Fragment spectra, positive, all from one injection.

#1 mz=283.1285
strong (>30%): 74.0604 [C3H8NO+] 182.0813 [C9H12NO3+] 136.0758 [C8H10NO+]
medium (5-30%): 165.0548 [C9H9O3+] 283.1281 [C13H19N2O5+ (precursor)] 56.0500 [C3H6N+] 121.0843 237.1236 [C12H17N2O3+ (loss of CH2O2)] 120.0809 [C8H10N+] 170.0925
[M+H]+ of C13H18N2O5; probably Thr-Tyr, CC(O)C(N)C(=O)NC(Cc1ccc(O)cc1)C(=O)O or a near isomer. Likely class: Carboxylic acids and derivatives. Estimated probability 0.76. RT = 23 s.
Chance of each structure for C13H18N2O5 [M+H]+: Thr-Tyr, CC(O)C(N)C(=O)NC(Cc1ccc(O)cc1)C(=O)O (76%); none of these (24%)

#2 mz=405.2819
strong (>30%): 288.2031 [C12H26N5O3+] 118.0864 [C5H12NO2+]
medium (5-30%): 175.1191 [C6H15N4O2+] 70.0655 [C4H8N+] 271.1763 [C12H23N4O3+] 289.2060 104.1071 [C5H14NO+] 86.0966 [C5H12N+]
weak (<5%): 129.1025 [C6H13N2O+] 60.0561
Ion formula probably C17H37N6O5+. This ion alone may not settle the call. Estimated probability 0.78. RT = 21 s

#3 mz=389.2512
strong (>30%): 86.0966 [C5H12N+] 389.2516 [C16H33N6O5+ (precursor)] 276.1667 [C10H22N5O4+]
medium (5-30%): 129.1023 [C6H13N2O+] 70.0655 [C4H8N+] 133.0608 [C4H9N2O3+] 84.0809 [C5H10N+] 131.1180 [C6H15N2O+] 241.1297 [C10H17N4O3+] 115.0867 [C5H11N2O+]
Likely formula C16H32N6O5 ([M+H]+, ion C16H33N6O5+). This scan alone may not settle the call. Estimated probability 0.79. RT = 25 s.
Chance of each structure for C16H32N6O5 [M+H]+: Lys-Asn-Lys, NCCCCC(N)C(=O)NC(CC(N)=O)C(=O)NC(CCCCN)C(=O)O (6%); Asn-Lys-Lys, NCCCCC(NC(=O)C(CCCCN)NC(=O)C(N)CC(N)=O)C(=O)O (4%); none of these (90%)

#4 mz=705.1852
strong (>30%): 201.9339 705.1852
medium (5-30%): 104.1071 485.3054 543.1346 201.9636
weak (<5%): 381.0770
Composition C27H38NaO20+; not identified further. This scan alone may not settle the call. Some main peaks are unassigned, so the spectrum may be mixed. RT = 14 s

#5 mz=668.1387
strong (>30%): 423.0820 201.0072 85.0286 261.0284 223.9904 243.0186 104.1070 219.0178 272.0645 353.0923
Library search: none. No confident formula. Fragments with one fitting formula: 104.1070 C5H14NO+, 85.0286 C4H5O2+. RT = 15 s

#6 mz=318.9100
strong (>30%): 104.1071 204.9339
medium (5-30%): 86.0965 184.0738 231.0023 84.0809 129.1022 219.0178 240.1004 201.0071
Likely inorganic or metal-containing ion. This scan alone may not settle the call. Estimated probability 0.78. RT = 12 s

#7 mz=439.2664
strong (>30%): 322.1876 [C15H24N5O3+] 118.0863 [C5H12NO2+]
medium (5-30%): 136.0758 [C8H10NO+] 70.0655 [C4H8N+] 129.1022 [C6H13N2O+] 175.1192 [C6H15N4O2+] 84.0809 [C5H10N+] 305.1615 [C15H21N4O3+] 198.9689 86.0966 [C5H12N+]
Ion formula probably C20H35N6O5+. This ion alone may not settle the call. Estimated probability 0.58. RT = 25 s

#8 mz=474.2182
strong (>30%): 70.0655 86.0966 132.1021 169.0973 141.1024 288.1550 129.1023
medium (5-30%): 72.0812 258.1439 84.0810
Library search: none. No confident formula. Fragments with one fitting formula: 169.0973 C8H13N2O2+, 141.1024 C7H13N2O+, 132.1021 C6H14NO2+, 129.1023 C6H13N2O+, 86.0966 C5H12N+, 84.0810 C5H10N+, 72.0812 C4H10N+, 70.0655 C4H8N+. RT = 22 s

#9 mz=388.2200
strong (>30%): 86.0966 [C5H12N+]
medium (5-30%): 129.1023 [C6H13N2O+] 131.1180 [C6H15N2O+] 242.1502 [C11H20N3O3+] 147.0767 [C5H11N2O3+] 84.0810 [C5H10N+] 130.0500 [C5H8NO3+] 72.0811 [C4H10N+] 70.0655 [C4H8N+] 225.1240 [C11H17N2O3+]
[M+H]+ of C16H29N5O6; a weak lead is Leu-Gln-Gln, CC(C)CC(N)C(=O)NC(CCC(N)=O)C(=O)NC(CCC(N)=O)C(=O)O or something close to it. Likely class: Polypeptides. Estimated probability 0.52. RT = 22 s.
Chance of each structure for C16H29N5O6 [M+H]+: Leu-Gln-Gln, CC(C)CC(N)C(=O)NC(CCC(N)=O)C(=O)NC(CCC(N)=O)C(=O)O (18%); none of these (82%)

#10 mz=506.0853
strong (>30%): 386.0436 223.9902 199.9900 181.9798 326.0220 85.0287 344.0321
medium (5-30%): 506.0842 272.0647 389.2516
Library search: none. No confident formula. Losses from the precursor: C6H10O5 to 344.0321, C6H12O6 to 326.0220, C12H20O10 to 181.9798. Fragments with one fitting formula: 85.0287 C4H5O2+. RT = 22 s

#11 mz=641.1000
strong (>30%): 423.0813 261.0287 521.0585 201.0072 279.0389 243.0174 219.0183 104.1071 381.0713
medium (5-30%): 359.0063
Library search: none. No confident formula. Fragments with one fitting formula: 104.1071 C5H14NO+. RT = 17 s

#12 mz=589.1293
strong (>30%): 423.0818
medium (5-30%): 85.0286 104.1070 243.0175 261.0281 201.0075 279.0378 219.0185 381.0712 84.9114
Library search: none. No confident formula. Fragments with one fitting formula: 104.1070 C5H14NO+, 85.0286 C4H5O2+. RT = 18 s

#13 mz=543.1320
strong (>30%): 543.1330 [C21H28NaO15+ (precursor)]
medium (5-30%): 381.0797 [C15H18NaO10+] 485.3035
weak (<5%): 423.0792 [C15H19O14+] 104.1067 441.9168 261.0287 406.3075 528.4170 57.9341
Likely formula C21H28O15 ([M+Na]+, ion C21H28NaO15+). This scan alone may not settle the call. Estimated probability 0.88. RT = 14 s

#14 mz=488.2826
strong (>30%): 488.2829 [C20H38N7O7+ (precursor)] 86.0966 [C5H12N+] 175.1192 [C6H15N4O2+]
medium (5-30%): 70.0655 [C4H8N+] 85.0286 [C4H5O2+] 157.1339 [C8H17N2O+] 129.1024 [C6H13N2O+] 184.0736 158.0926 [C6H12N3O2+] 264.0397
Likely formula C20H37N7O7 ([M+H]+, ion C20H38N7O7+). This scan alone may not settle the call. Estimated probability 0.90. RT = 21 s

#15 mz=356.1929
strong (>30%): 156.0770 [C6H10N3O2+] 110.0714 [C5H8N3+]
medium (5-30%): 243.1088 [C9H15N4O4+] 86.0965 [C5H12N+] 225.0986 [C9H13N4O3+] 70.0655 [C4H8N+] 244.1311 356.1916 [C15H26N5O5+ (precursor)] 147.0765 [C5H11N2O3+] 338.1822 [C15H24N5O4+ (loss of H2O)]
[M+H]+ of C15H25N5O5; a weak lead is CC(C)CC(N)C(=O)NC(CO)C(=O)NC(Cc1cnc[nH]1)C(=O)O or something close to it. Estimated probability 0.52. RT = 24 s.
Chance of each structure for C15H25N5O5 [M+H]+: CC(C)CC(N)C(=O)NC(CO)C(=O)NC(Cc1cnc[nH]1)C(=O)O (9%); CCC(C)C(N)C(=O)NC(CO)C(=O)NC(Cc1cnc[nH]1)C(=O)O (3%); none of these (88%)

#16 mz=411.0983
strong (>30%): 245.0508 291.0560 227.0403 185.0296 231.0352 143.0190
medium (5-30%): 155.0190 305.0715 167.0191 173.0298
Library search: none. No confident formula. Losses from the precursor: C6H12O6 to 231.0352. RT = 15 s

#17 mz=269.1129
strong (>30%): 182.0814 [C9H12NO3+ (loss of C3H5NO2)] 137.0460 136.0759 [C8H10NO+] 60.0449 [C2H6NO+] 110.0714 165.0549 [C9H9O3+] 156.0770 223.1083 [C11H15N2O3+ (loss of CH2O2)]
medium (5-30%): 136.0621 269.1131 [C12H17N2O5+ (precursor)]
[M+H]+ of C12H16N2O5; a weak lead is Ser-Tyr, NC(CO)C(=O)NC(Cc1ccc(O)cc1)C(=O)O or something close to it. Likely class: Carboxylic acids and derivatives. Estimated probability 0.56. RT = 22 s.
Chance of each structure for C12H16N2O5 [M+H]+: Ser-Tyr, NC(CO)C(=O)NC(Cc1ccc(O)cc1)C(=O)O (56%); none of these (44%)

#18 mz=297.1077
strong (>30%): 136.0758 [C8H10NO+] 182.0814 [C9H12NO3+] 165.0548 [C9H9O3+] 88.0395 [C3H6NO2+] 85.0398 [C3H5N2O+] 104.1071 251.1027 [C12H15N2O4+ (loss of CH2O2)]
medium (5-30%): 216.0658 [C12H10NO3+ (loss of CH7NO3)] 262.0704 [C13H12NO5+ (loss of H2O + NH3)] 237.0875 [C11H13N2O4+ (loss of C2H4O2)]
[M+H]+ of C13H16N2O6; probably Aspartyltyrosine, NC(CC(=O)O)C(=O)NC(Cc1ccc(O)cc1)C(=O)O or a near isomer. Estimated probability 0.72. RT = 24 s.
Chance of each structure for C13H16N2O6 [M+H]+: Aspartyltyrosine, NC(CC(=O)O)C(=O)NC(Cc1ccc(O)cc1)C(=O)O (72%); NC(CC(=O)NC(Cc1ccc(O)cc1)C(=O)O)C(=O)O (4%); none of these (24%)

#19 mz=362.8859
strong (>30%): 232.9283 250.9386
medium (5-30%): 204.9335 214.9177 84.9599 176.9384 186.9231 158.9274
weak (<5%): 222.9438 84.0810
Likely inorganic or metal-containing ion. Estimated probability 0.80. RT = 11 s

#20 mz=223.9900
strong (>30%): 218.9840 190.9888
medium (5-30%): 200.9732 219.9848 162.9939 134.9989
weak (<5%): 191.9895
Likely metal adduct ion. Estimated probability 0.58. RT = 12 s

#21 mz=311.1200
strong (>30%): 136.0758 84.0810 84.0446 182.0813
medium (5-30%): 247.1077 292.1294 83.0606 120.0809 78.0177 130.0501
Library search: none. No confident formula. Fragments with one fitting formula: 136.0758 C8H10NO+, 130.0501 C5H8NO3+, 120.0809 C8H10N+, 84.0810 C5H10N+, 84.0446 C4H6NO+, 83.0606 C4H7N2+. RT = 25 s

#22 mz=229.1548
strong (>30%): 229.1550 [C11H21N2O3+ (precursor)]
medium (5-30%): 142.0864 [C7H12NO2+ (loss of C4H9NO)] 70.0655 [C4H8N+ pyrrolinium (proline/pyrrolidine immonium)] 72.0811 [C4H10N+] 84.0446 [C4H6NO+] 60.0813 [C3H10N+ protonated trimethylamine] 183.1131 [C9H15N2O2+ (loss of C2H6O)] 127.0324
weak (<5%): 86.0966 [C5H12N+] 118.0863 [C5H12NO2+]
[M]+ of C11H21N2O3, probably Tmap, CC(C(=O)N1CCCC1C(=O)[O-])[N+](C)(C)C. Likely class: Carboxylic acids and derivatives. Estimated probability 0.72. RT = 19 s.
Chance of each structure for C11H20N2O3 [M]+: Tmap, CC(C(=O)N1CCCC1C(=O)[O-])[N+](C)(C)C (72%); none of these (28%)

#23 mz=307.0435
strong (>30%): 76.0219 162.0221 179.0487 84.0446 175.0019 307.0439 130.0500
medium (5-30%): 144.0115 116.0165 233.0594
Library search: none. No confident formula. Losses from the precursor: C5H8O4 to 175.0019. Fragments with one fitting formula: 130.0500 C5H8NO3+, 84.0446 C4H6NO+. RT = 19 s

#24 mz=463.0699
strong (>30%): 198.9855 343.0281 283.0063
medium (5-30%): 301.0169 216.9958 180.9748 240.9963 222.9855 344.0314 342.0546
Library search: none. No confident formula. Losses from the precursor: C6H10O5 to 301.0169, C6H12O6 to 283.0063. RT = 18 s

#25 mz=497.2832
strong (>30%): 497.2835 [C21H37N8O6+ (precursor)] 70.0655 [C4H8N+] 129.1023 [C6H13N2O+]
medium (5-30%): 141.1024 [C7H13N2O+] 84.0811 [C5H10N+] 155.0816 [C7H11N2O2+] 175.1194 [C6H15N4O2+] 85.0286 [C4H5O2+] 255.1454 [C11H19N4O3+] 259.0578 [C10H7N6O3+]
[M+H]+ of C21H36N8O6; a weak lead is Enterostatin, CC(N)C(=O)N1CCCC1C(=O)NCC(=O)N1CCCC1C(=O)NC(CCCNC(=N)N)C(=O)O or something close to it. Estimated probability 0.56. RT = 19 s.
Chance of each structure for C21H36N8O6 [M+H]+: Enterostatin, CC(N)C(=O)N1CCCC1C(=O)NCC(=O)N1CCCC1C(=O)NC(CCCNC(=N)N)C(=O)O (56%); none of these (44%)

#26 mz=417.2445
strong (>30%): 417.2454 [C17H33N6O6+ (precursor)] 70.0655 [C4H8N+] 86.0966 [C5H12N+] 129.1024 [C6H13N2O+] 175.1191 [C6H15N4O2+]
medium (5-30%): 112.0870 [C5H10N3+] 72.0811 [C4H10N+] 84.0810 [C5H10N+] 201.1243 [C9H17N2O3+] 60.0560
Likely formula C17H32N6O6 ([M+H]+, ion C17H33N6O6+). Likely class: Polypeptides. Estimated probability 0.92. RT = 24 s.
Chance of each structure for C17H32N6O6 [M+H]+: glutamylisoleucylarginine, CCC(C)C(NC(=O)C(N)CCC(=O)O)C(=O)NC(CCCN=C(N)N)C(=O)O (30%); glutamylleucylarginine, CC(C)CC(NC(=O)C(N)CCC(=O)O)C(=O)NC(CCCN=C(N)N)C(=O)O (3%); none of these (67%)

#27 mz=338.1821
strong (>30%): 338.1823 [C15H24N5O4+ (precursor)] 70.0655 [C4H8N+] 175.1192 [C6H15N4O2+] 136.0759 [C8H10NO+]
medium (5-30%): 60.0561 321.1560 [C15H21N4O4+ (loss of NH3)] 112.0870 [C5H10N3+] 158.0927 [C6H12N3O2+] 116.0707 [C5H10NO2+] 206.0927 [C10H12N3O2+]
[M+H]+ of C15H23N5O4; a weak lead is Arginyltyrosine, N=C(N)NCCCC(N)C(=O)NC(Cc1ccc(O)cc1)C(=O)O or something close to it. Likely class: Carboxylic acids and derivatives. Estimated probability 0.51. RT = 17 s.
Chance of each structure for C15H23N5O4 [M+H]+: Arginyltyrosine, N=C(N)NCCCC(N)C(=O)NC(Cc1ccc(O)cc1)C(=O)O (25%); Kyotorphin, N=C(N)NCCCC(NC(=O)C(N)Cc1ccc(O)cc1)C(=O)O (10%); none of these (65%)

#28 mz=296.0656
strong (>30%): 104.1070 [C5H14NO+ choline]
medium (5-30%): 236.9926 [C5H11KO6P+ (loss of C3H9N)] 296.0658 [C8H20KNO6P+ (precursor)] 86.0965 [C5H12N+]
[M+K]+ of C8H20NO6P, probably Glycero-3-phosphocholine, C[N+](C)(C)CCOP(=O)([O-])OCC(O)CO. Likely class: Glycerophospholipids. Estimated probability 0.87. RT = 14 s.
Chance of each structure for C8H20NO6P [M+K]+: Glycero-3-phosphocholine, C[N+](C)(C)CCOP(=O)([O-])OCC(O)CO (87%); none of these (13%)

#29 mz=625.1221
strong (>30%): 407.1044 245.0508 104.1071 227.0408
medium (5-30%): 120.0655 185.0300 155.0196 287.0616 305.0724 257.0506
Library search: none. No confident formula. Fragments with one fitting formula: 120.0655 C4H10NO3+, 104.1071 C5H14NO+. RT = 18 s

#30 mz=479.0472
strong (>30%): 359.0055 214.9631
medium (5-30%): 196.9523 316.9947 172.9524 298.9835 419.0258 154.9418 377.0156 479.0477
Likely inorganic or metal-containing ion. This scan alone may not settle the call. Estimated probability 0.78. RT = 16 s

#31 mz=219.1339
strong (>30%): 85.0286 [C4H5O2+]
medium (5-30%): 86.0966 [C5H12N+] 159.0654 [C7H11O4+ (loss of C2H8N2)] 60.0813 [C3H10N+] 74.0604 [C3H8NO+] 86.0319 148.0606 [C5H10NO4+ (loss of C4H9N)] 72.0811 [C4H10N+] 84.0810 [C5H10N+]
Likely formula C9H18N2O4 ([M+H]+, ion C9H19N2O4+). Likely class: Carboxylic acids and derivatives. Estimated probability 0.79. RT = 19 s

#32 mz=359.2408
strong (>30%): 359.2406 [C15H31N6O4+ (precursor)] 70.0655 [C4H8N+]
medium (5-30%): 246.1566 [C9H20N5O3+] 86.0966 [C5H12N+] 112.0870 [C5H10N3+] 183.1243 [C8H15N4O+] 229.1300 [C9H17N4O3+] 175.1192 [C6H15N4O2+] 342.2142 [C15H28N5O4+ (loss of NH3)] 60.0561
[M+H]+ of C15H30N6O4; a weak lead is Arg-Ala-Ile, CCC(C)C(NC(=O)C(C)NC(=O)C(N)CCCN=C(N)N)C(=O)O or something close to it. Estimated probability 0.52. RT = 22 s.
Chance of each structure for C15H30N6O4 [M+H]+: Arg-Ala-Ile, CCC(C)C(NC(=O)C(C)NC(=O)C(N)CCCN=C(N)N)C(=O)O (27%); Arg-Ala-Leu, CC(C)CC(NC(=O)C(C)NC(=O)C(N)CCCN=C(N)N)C(=O)O (4%); none of these (69%)

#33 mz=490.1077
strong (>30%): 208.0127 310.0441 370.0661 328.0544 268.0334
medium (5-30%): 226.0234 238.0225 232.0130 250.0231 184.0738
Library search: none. No confident formula. Losses from the precursor: C6H10O5 to 328.0544, C6H12O6 to 310.0441. RT = 17 s

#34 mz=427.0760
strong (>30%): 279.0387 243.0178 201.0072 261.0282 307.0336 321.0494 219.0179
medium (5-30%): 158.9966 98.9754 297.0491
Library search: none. No confident formula. RT = 15 s

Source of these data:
Sample origin: Mus musculus
Instrument: Q Exactive
This injection: material: stomach; extract: methanol-water (1:1); method: reverse phase C18, positive ESI, Q Exactive
Title: ABX 3D Mouse Plates 1-16
